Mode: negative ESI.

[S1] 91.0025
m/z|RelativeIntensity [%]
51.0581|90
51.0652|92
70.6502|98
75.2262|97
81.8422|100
Likely inorganic or metal-containing ion. This scan alone may not settle the call. Observed at 14.8 min. Collision energy 30.

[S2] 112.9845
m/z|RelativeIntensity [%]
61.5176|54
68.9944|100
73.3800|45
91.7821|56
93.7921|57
Ion formula C2F3O2-; adduct and structure open. This scan alone may not settle the call. Much of the strong signal is not assigned to this ion. Observed at 14.7 min. Collision energy 30.

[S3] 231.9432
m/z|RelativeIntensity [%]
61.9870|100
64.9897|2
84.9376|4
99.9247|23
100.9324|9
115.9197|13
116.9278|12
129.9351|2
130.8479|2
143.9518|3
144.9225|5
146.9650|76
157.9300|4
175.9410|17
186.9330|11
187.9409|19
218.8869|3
Likely inorganic or metal-containing ion. The spectrum may be mixed. Observed at 14.8 min. Collision energy 30.

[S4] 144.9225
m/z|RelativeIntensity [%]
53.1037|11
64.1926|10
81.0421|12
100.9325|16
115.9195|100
Likely inorganic or metal-containing ion. This scan alone may not settle the call. Observed at 14.6 min. Collision energy 30.

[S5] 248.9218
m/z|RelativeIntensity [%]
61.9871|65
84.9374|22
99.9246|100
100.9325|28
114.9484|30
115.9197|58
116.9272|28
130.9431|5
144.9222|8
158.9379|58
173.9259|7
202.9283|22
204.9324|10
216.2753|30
Likely inorganic or metal-containing ion. Observed at 14.7 min. Collision energy 30.

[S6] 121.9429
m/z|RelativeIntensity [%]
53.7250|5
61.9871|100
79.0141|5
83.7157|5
Likely inorganic or metal-containing ion. This scan alone may not settle the call. Observed at 14.8 min. Collision energy 30.

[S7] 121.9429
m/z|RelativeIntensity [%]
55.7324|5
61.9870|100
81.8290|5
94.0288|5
Likely inorganic or metal-containing ion. This scan alone may not settle the call. Observed at 14.7 min. Collision energy 30.

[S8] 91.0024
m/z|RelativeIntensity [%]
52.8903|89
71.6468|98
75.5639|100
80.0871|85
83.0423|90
Likely inorganic or metal-containing ion. This scan alone may not settle the call. Observed at 14.6 min. Collision energy 30.

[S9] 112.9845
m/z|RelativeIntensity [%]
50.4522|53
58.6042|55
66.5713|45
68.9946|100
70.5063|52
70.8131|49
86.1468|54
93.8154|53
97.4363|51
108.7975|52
Ion formula C2F3O2-; adduct and structure open. This scan alone may not settle the call. Much of the strong signal is not assigned to this ion. Observed at 14.8 min. Collision energy 30.

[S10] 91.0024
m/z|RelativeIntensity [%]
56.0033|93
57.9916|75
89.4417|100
Likely inorganic or metal-containing ion. This scan alone may not settle the call. Observed at 14.9 min. Collision energy 30.

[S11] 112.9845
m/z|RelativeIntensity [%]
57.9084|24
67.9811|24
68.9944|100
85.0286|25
Likely Trifluoroacetic acid, O=C(O)C(F)(F)F (C2HF3O2, [M-H]-). Observed at 14.7 min. Collision energy 30.
Peak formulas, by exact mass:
m/z 68.9944 CF3- (CO2 lost)
Candidates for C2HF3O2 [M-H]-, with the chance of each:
Trifluoroacetic acid, O=C(O)C(F)(F)F (0.77)
something else (0.23)

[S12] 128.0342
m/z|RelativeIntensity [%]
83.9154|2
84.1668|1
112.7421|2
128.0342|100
Best ion formula, uncertain: C5H6NO3-. This scan alone may not settle the call. Observed at 14.7 min. Collision energy 30.

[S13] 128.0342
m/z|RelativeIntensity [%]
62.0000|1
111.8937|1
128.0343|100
Best ion formula, uncertain: C5H6NO3-. This scan alone may not settle the call. Observed at 14.7 min. Collision energy 30.

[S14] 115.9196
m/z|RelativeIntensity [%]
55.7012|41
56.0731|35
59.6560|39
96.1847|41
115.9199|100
Likely inorganic or metal-containing ion. This scan alone may not settle the call. Observed at 14.8 min. Collision energy 30.

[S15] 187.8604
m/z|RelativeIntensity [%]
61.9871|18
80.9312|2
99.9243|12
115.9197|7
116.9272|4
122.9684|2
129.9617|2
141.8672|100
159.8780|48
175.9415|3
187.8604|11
Likely inorganic or metal-containing ion. Observed at 14.7 min. Collision energy 30.

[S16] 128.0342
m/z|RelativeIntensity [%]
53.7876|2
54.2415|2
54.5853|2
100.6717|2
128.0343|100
Best ion formula, uncertain: C5H6NO3-. This scan alone may not settle the call. Observed at 14.8 min. Collision energy 30.

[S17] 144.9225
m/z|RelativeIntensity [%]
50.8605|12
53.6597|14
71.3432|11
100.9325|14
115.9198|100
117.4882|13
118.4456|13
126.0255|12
Likely inorganic or metal-containing ion. This scan alone may not settle the call. Observed at 14.7 min. Collision energy 30.

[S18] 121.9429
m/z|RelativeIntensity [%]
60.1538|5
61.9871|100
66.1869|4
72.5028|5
Likely inorganic or metal-containing ion. This scan alone may not settle the call. Observed at 14.6 min. Collision energy 30.

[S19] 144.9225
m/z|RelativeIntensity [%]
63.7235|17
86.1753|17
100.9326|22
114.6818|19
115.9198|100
Likely inorganic or metal-containing ion. Observed at 14.8 min. Collision energy 30.

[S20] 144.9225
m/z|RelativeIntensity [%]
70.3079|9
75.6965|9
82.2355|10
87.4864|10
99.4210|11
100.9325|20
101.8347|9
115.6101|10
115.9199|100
Likely inorganic or metal-containing ion. Observed at 14.8 min. Collision energy 30.

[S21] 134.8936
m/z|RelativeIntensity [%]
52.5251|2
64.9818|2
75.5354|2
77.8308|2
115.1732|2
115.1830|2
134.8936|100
Likely inorganic or metal-containing ion. This scan alone may not settle the call. Observed at 14.8 min. Collision energy 30.

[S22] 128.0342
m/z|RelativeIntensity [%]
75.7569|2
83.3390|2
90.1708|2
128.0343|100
Best ion formula, uncertain: C5H6NO3-. This scan alone may not settle the call. Observed at 14.8 min. Collision energy 30.

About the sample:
Source: Arabidopsis thaliana
Instrument: Thermo Q Exactive HF hybrid Orbitrap
Method: HILIC amide, negative mode
Material: plant tissue
Project: Arabidopsis Nit1 knockout metabolomics
Accession: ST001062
